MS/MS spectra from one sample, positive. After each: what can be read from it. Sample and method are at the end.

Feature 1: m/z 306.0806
174.039 ... 9999 <C5H5N5NaO+ loss of C5H8O4>
175.043 ... 240
306.081 ... 2849 <C10H13N5NaO5+ (precursor)>
Best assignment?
Likely Guanosine, Nc1nc2c(ncn2C2OC(CO)C(O)C2O)c(=O)[nH]1 or a close isomer (C10H13N5O5, [M+Na]+). Class: Purine nucleosides. RT = 23 s.
Ranked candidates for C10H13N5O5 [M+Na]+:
- Guanosine, Nc1nc2c(ncn2C2OC(CO)C(O)C2O)c(=O)[nH]1 (0.38)
- something else (0.62)

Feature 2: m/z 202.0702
60.045 ... 1208 <C2H6NO+ loss of C6H6O4>
62.060 ... 870 <C2H8NO+ loss of C6H4O4>
72.044 ... 725 <C3H6NO+ loss of C5H6O4>
86.096 ... 4128 <C5H12N+ loss of C3O5>
96.044 ... 1455 <C5H6NO+ loss of C3H6O4>
98.060 ... 984 <C5H8NO+ loss of C3H4O4>
102.091 ... 2092 <C5H12NO+ loss of C3O4>
112.039 ... 1116 <C5H6NO2+ loss of C3H6O3>
113.023 ... 1577 <C5H5O3+ loss of C3H7NO2>
114.055 ... 2021 <C5H8NO2+ loss of C3H4O3>
124.039 ... 1228 <C6H6NO2+ loss of C2H6O3>
125.023 ... 1229 <C6H5O3+ loss of C2H7NO2>
137.096 ... 752
139.073 ... 5288
142.050 ... 3642 <C6H8NO3+ loss of C2H4O2>
151.073 ... 9296
160.060 ... 1359 <C6H10NO4+ loss of C2H2O>
165.091 ... 2110
169.083 ... 825
183.101 ... 2412
183.993 ... 777
202.070 ... 9999 <C8H12NO5+ (precursor)>
Identity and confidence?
Ion formula probably C8H12NO5+. RT = 28 s.
Ranked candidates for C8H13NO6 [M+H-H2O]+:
- CC(=O)NC1C(=O)OC(CO)C(O)C1O (0.18)
- something else (0.82)

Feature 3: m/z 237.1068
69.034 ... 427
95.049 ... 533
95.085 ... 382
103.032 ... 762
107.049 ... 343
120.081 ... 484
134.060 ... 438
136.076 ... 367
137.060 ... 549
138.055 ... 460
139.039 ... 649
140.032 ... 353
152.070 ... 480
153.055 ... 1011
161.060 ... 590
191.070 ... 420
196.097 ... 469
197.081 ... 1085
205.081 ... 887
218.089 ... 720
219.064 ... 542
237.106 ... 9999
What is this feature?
The ion is C7H14N6NaO2+. This ion alone may not settle the call. RT = 29 s

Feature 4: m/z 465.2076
85.028 ... 404 <C4H5O2+>
98.060 ... 2773 <C5H8NO+>
99.044 ... 398
116.071 ... 1232 <C5H10NO2+>
136.062 ... 1714
188.092 ... 701 <C8H14NO4+>
198.079 ... 287
202.070 ... 342
218.082 ... 318
222.084 ... 363
235.107 ... 1434 <C12H15N2O3+>
236.091 ... 306
250.107 ... 681 <C13H16NO4+>
258.134 ... 919 <C12H20NO5+>
268.104 ... 213
286.127 ... 403
303.155 ... 4277 <C13H23N2O6+ loss of C6H10O5>
304.138 ... 9999 <C13H22NO7+ loss of C6H11NO4>
465.208 ... 2247 <C19H33N2O11+ (precursor)>
What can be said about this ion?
C19H33N2O11+; most likely C19H32N2O11 as [M+H]+. No structure assigned. A better scan would help confirm this. RT = 22 s.
Ranked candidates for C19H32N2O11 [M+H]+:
- COC1=C(NC(CCC(N)=O)COC2OC(CO)C(O)C(O)C2O)CC(O)(CO)CC1=O (0.21)
- COC1=C(NC(CCC(N)=O)COC2C(CO)OC(O)C(O)C2O)CC(O)(CO)CC1=O (0.11)
- something else (0.68)

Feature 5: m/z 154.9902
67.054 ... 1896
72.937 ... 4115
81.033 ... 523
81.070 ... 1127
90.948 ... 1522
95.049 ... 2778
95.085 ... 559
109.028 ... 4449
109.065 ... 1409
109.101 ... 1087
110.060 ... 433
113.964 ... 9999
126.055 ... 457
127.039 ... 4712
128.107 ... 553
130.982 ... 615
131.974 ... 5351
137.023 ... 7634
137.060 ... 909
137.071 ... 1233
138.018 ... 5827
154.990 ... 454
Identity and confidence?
Likely iron adduct ion: FeC4H7N2O+. RT = 32 s

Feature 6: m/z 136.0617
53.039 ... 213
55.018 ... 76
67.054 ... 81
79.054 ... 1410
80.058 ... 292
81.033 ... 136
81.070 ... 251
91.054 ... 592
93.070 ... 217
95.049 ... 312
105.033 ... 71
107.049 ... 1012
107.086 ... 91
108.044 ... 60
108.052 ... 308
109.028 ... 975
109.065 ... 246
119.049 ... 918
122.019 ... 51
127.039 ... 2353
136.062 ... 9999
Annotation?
Ion formula probably C5H6N5+. RT = 26 s

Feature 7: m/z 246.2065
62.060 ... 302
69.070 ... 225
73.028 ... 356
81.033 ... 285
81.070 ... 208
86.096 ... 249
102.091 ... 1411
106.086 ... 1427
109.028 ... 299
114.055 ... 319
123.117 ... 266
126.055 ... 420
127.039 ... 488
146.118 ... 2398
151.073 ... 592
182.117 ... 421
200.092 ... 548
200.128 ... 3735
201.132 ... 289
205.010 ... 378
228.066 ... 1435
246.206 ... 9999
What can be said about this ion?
Ion formula probably C13H28NO3+. RT = 29 s

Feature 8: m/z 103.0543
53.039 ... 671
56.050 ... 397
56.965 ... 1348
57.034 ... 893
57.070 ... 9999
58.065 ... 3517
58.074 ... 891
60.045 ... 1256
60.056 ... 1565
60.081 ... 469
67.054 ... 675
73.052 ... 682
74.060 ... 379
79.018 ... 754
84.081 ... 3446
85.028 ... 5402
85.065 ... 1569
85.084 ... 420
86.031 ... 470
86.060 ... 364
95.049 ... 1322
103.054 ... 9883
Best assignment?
No annotation. RT = 29 s

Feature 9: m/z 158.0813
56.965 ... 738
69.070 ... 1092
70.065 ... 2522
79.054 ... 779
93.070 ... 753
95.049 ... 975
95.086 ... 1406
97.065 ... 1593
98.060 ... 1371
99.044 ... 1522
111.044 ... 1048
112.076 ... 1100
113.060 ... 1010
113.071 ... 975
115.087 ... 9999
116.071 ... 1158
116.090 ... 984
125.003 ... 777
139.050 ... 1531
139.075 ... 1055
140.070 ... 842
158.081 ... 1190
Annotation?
C7H12NO3+; most likely C7H11NO3 as [M+H]+. No structure assigned. RT = 25 s

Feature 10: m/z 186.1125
57.070 ... 9999 <C4H9+ loss of C5H7NO3>
67.054 ... 1127 <C5H7+ loss of C4H9NO3>
70.065 ... 822 <C4H8N+ loss of C5H8O3>
79.054 ... 767 <C6H7+ loss of C3H9NO3>
81.070 ... 3447 <C6H9+ loss of C3H7NO3>
85.028 ... 5239 <C4H5O2+ loss of C5H11NO>
85.065 ... 1127 <C5H9O+ loss of C4H7NO2>
93.070 ... 973 <C7H9+ loss of C2H7NO3>
102.055 ... 8324 <C4H8NO2+ loss of C5H8O>
102.091 ... 9130 <C5H12NO+ loss of C4H4O2>
121.101 ... 2629
123.080 ... 763 <C8H11O+ loss of CH5NO2>
123.117 ... 918
126.055 ... 723 <C6H8NO2+ loss of C3H8O>
127.039 ... 1843 <C6H7O3+ loss of C3H9N>
127.050 ... 1129
139.074 ... 682
140.071 ... 1431 <C7H10NO2+ loss of C2H6O>
151.073 ... 808
167.107 ... 1559
168.064 ... 765
169.061 ... 1433
Which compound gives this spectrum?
C9H16NO3+; most likely C9H15NO3 as [M+H]+. No structure assigned. RT = 30 s.
Ranked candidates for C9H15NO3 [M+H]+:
- CC(=O)CC(=O)NC(=O)CC(C)C (in silico) (0.07)
- 2-methyl-N-(3-oxobutanoyl)butanamide, CCC(C)C(=O)NC(=O)CC(C)=O (0.06)
- N-(3-oxobutanoyl)pentanamide, CCCCC(=O)NC(=O)CC(C)=O (0.04)
- something else (0.83)

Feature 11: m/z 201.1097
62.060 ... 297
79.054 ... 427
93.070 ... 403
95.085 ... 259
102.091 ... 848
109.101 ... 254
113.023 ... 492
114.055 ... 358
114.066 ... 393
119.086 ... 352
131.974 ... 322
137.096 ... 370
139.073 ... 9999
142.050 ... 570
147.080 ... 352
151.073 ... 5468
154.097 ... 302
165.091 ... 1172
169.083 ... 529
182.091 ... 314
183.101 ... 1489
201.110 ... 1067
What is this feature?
Ion formula probably C6H13N6O2+. A better scan would help confirm this. RT = 26 s.
Ranked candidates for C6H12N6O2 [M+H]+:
- COCNc1nc(N)nc(NCO)n1 (0.13)
- something else (0.87)

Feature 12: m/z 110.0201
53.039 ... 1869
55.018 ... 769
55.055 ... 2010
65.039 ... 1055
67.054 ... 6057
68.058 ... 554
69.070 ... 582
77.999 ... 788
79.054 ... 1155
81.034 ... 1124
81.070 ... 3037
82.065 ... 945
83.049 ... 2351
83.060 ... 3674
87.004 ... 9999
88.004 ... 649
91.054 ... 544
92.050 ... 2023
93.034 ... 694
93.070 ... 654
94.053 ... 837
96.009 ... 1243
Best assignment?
By mass alone: 65.039 C5H5+, 55.018 C3H3O+. RT = 25 s

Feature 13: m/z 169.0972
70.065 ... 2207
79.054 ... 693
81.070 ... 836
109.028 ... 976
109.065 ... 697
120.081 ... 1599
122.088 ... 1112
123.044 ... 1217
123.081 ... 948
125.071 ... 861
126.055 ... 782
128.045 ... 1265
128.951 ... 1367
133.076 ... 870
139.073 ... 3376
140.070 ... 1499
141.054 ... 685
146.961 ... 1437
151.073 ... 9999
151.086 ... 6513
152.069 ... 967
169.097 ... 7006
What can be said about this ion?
Ion formula probably C8H13N2O2+. RT = 31 s

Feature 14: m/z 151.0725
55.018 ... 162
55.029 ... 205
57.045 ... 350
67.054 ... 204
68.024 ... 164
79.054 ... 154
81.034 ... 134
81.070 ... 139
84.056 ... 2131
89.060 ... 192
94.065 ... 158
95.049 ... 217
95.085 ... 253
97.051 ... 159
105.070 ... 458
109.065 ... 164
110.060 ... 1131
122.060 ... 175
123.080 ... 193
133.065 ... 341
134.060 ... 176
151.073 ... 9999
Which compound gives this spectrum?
The ion is C7H12NaO2+. This ion alone may not settle the call. RT = 27 s

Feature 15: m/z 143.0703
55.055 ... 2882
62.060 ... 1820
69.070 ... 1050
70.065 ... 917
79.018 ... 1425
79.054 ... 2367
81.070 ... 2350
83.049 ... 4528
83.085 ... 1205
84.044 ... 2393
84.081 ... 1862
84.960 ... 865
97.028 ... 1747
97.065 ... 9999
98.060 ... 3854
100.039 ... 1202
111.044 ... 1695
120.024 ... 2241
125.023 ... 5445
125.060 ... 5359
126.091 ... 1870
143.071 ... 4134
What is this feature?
Precursor loses H2O to 125.060, CH2O2 to 97.065, C2H4O2 to 83.049, CH2O2 + H2O to 79.054. By mass alone: 125.060 C7H9O2+, 111.044 C6H7O2+, 100.039 C4H6NO2+, 98.060 C5H8NO+, 97.065 C6H9O+, 97.028 C5H5O2+, 84.044 C4H6NO+, 83.085 C6H11+, 83.049 C5H7O+, 81.070 C6H9+, 79.054 C6H7+, 70.065 C4H8N+, 69.070 C5H9+, 62.060 C2H8NO+, 55.055 C4H7+. Commonly read as 84.044 (glutamate or glutamine fragment), though other structures fit. RT = 31 s

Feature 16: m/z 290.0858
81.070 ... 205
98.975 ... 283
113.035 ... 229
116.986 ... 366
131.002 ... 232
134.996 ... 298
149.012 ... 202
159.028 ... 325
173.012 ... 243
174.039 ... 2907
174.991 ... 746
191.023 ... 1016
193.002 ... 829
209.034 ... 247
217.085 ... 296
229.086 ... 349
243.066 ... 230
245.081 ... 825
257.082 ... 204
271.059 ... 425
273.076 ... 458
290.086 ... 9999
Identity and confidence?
Reads as metal adduct ion. RT = 23 s

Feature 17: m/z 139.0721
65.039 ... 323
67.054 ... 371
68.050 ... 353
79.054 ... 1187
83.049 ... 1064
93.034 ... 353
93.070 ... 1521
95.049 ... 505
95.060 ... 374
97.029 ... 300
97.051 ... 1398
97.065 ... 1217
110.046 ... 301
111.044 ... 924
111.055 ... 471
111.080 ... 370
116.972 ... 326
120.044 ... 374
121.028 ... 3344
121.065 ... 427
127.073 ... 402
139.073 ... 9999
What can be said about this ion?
Ion formula probably C4H7N6+. A better scan would help confirm this. RT = 27 s

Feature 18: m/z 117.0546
55.055 ... 525 <C4H7+ loss of CH2O3>
56.050 ... 521
57.034 ... 9999 <C3H5O+ loss of C2H4O2>
57.070 ... 615
58.037 ... 279
58.065 ... 742
59.073 ... 470
61.029 ... 1955 <C2H5O2+ loss of C3H4O>
69.034 ... 812 <C4H5O+ loss of CH4O2>
70.065 ... 526
71.049 ... 613 <C4H7O+ loss of CH2O2>
72.081 ... 3950
75.044 ... 306
76.076 ... 358
84.044 ... 908
86.096 ... 354
98.060 ... 288
99.044 ... 354
100.076 ... 306
100.112 ... 281
115.054 ... 388
117.055 ... 3901 <C5H9O3+ (precursor)>
Best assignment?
C5H9O3+; most likely C5H8O3 as [M+H]+. No structure assigned. RT = 24 s

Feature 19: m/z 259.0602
113.034 ... 252
127.050 ... 566
129.055 ... 63
130.065 ... 127
147.065 ... 78
172.989 ... 69
175.075 ... 134 <C11H11O2+ loss of C3O3>
180.039 ... 62
191.001 ... 75
191.021 ... 64
191.070 ... 60
197.985 ... 68
203.070 ... 369 <C12H11O3+ loss of C2O2>
206.045 ... 61
213.054 ... 73 <C13H9O3+ loss of CH2O2>
213.078 ... 109
217.051 ... 68
228.065 ... 171
231.065 ... 1104 <C13H11O4+ loss of CO>
232.068 ... 68
241.049 ... 139 <C14H9O4+ loss of H2O>
259.059 ... 9999 <C14H11O5+ (precursor)>
Which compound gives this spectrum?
Ion formula probably C14H11O5+. RT = 26 s.
Ranked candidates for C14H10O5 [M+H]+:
- Cc1c2cc(O)c(=O)cc-2oc2cc(O)c(O)cc12 (0.06)
- Alternariol, Cc1cc(O)cc2oc(=O)c3c(O)cc(O)cc3c12 (0.04)
- 9-hydroxy-7-methoxy-1H-benzo[g]isochromene-5,10-dione, COc1cc(O)c2c(c1)C(=O)C1=C(COC=C1)C2=O (0.04)
- CC1=C(C)C(=O)c2c(cc(C=O)c(O)c2C=O)C1=O (0.03)
- something else (0.83)

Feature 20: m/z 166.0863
79.054 ... 288
84.960 ... 2025
93.070 ... 302
102.970 ... 550
103.054 ... 238
105.070 ... 274
107.049 ... 354
107.085 ... 238
119.086 ... 318
120.081 ... 9999 <C8H10N+ loss of CH2O2>
120.981 ... 277
121.084 ... 542
121.101 ... 201
131.049 ... 373
149.060 ... 227
166.086 ... 722 <C9H12NO2+ (precursor)>
What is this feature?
[M+H]+ of C9H11NO2; best candidate, uncertain: Phenylalanine, NC(Cc1ccccc1)C(=O)O. RT = 26 s.
Ranked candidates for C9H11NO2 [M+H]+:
- Phenylalanine, NC(Cc1ccccc1)C(=O)O (0.60)
- something else (0.40)

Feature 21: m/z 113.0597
57.034 ... 367 <C3H5O+ loss of C3H4O>
57.070 ... 355 <C4H9+ loss of C2O2>
67.054 ... 2778 <C5H7+ loss of CH2O2>
68.050 ... 6078
69.034 ... 4633 <C4H5O+ loss of C2H4O>
69.053 ... 851
69.070 ... 408 <C5H9+ loss of CO2>
70.029 ... 2081
70.065 ... 325
71.049 ... 1982 <C4H7O+ loss of C2H2O>
72.937 ... 1001
79.054 ... 293
85.028 ... 438 <C4H5O2+ loss of C2H4>
85.065 ... 962 <C5H9O+ loss of CO>
90.948 ... 593
94.029 ... 633
95.013 ... 352
95.049 ... 2296 <C6H7O+ loss of H2O>
95.086 ... 324
96.008 ... 1274
96.081 ... 655
113.060 ... 9999 <C6H9O2+ (precursor)>
Best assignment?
The ion is C6H9O2+. RT = 28 s.
Ranked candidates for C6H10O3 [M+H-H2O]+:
- (Hydroxyethyl)methacrylate, C=C(C)C(=O)OCCO (0.14)
- something else (0.86)

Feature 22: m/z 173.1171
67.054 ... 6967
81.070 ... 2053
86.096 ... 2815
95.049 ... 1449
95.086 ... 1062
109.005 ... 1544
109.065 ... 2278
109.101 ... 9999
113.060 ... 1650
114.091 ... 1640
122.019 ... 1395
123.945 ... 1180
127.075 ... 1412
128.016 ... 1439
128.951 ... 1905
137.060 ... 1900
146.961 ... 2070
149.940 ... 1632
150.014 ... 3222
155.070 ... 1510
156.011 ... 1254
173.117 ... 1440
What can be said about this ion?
Precursor loses C2H6O to 127.075, CH2O2 + H2O to 109.101. By mass alone: 127.075 C7H11O2+, 114.091 C6H12NO+, 113.060 C6H9O2+, 109.101 C8H13+, 95.086 C7H11+, 81.070 C6H9+, 67.054 C5H7+. RT = 29 s

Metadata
Organism or sample type: Alternaria
Instrument: Q Exactive
Sample: extract: ethyl acetate; method: C18 reverse phase, positive ESI, Q Exactive; material: fungal culture extract; time: 3 weeks
Data set: Chemical and Genetic Fungal Diversity
